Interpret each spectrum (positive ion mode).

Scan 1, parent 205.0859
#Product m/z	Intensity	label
134.0121	4
135.0802	7	C9H11O+
135.1167	4
145.0635	4	C10H9O+
145.1002	9
149.0950	5	C10H13O+
159.0794	12	C11H11O+
159.1161	13
161.0949	5	C11H13O+
163.0740	10	C10H11O2+
163.1105	14
177.0533	9	C10H9O3+
177.0902	13	C11H13O2+
177.1262	8
187.0381	10
187.0741	10	C12H11O2+
187.1108	12
205.0845	100	C12H13O3+ (precursor)
Assignment: The ion is C12H13O3+. It comes off at 0.2 min.

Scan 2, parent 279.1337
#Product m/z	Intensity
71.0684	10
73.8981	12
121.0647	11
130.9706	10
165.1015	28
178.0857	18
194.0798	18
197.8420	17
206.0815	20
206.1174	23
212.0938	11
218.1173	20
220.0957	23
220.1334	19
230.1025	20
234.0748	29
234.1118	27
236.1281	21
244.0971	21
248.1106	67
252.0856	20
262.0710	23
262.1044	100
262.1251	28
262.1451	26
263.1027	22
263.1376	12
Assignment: Mass differences fit HNCO to 236.1281, CH3NO to 234.1118, C2H7N to 234.0748. Low-mass fragments fit 165.1015 C9H13N2O+, 121.0647 C8H9O+. It comes off at 0.7 min.

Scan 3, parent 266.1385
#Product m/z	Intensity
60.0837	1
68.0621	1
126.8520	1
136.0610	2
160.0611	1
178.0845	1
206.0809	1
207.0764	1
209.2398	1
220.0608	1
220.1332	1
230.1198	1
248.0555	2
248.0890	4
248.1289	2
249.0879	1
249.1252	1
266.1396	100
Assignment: Mass differences fit CH2O2 to 220.1332. Low-mass fragments fit 160.0611 C7H6N5+, 136.0610 C5H6N5+. Possible markers: 136.0610 (protonated adenine). It comes off at 1.0 min.

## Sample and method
Source given for the study: environmental samples
Acquired on: LTQ Orbitrap Elite
Study design: Coastal water and aerosol samples were collected near a sewage-polluted river mouth and at a reference site to test whether coastal water pollution transfers to air in sea spray aerosol. Non-targeted LC-MS/MS was used to find chemical links between polluted water and aerosol.
Material: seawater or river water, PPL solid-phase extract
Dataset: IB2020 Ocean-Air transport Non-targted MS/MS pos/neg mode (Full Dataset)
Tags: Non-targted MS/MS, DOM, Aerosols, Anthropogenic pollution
